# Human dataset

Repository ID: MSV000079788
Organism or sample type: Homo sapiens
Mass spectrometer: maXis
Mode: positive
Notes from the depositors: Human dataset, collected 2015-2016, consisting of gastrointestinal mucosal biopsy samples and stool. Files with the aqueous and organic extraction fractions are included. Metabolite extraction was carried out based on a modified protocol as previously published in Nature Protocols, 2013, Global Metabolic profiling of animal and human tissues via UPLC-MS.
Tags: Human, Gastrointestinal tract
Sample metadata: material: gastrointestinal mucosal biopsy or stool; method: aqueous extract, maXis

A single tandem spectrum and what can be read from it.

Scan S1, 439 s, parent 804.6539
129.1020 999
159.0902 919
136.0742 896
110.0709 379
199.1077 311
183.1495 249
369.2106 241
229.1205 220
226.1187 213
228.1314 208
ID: Unassigned.
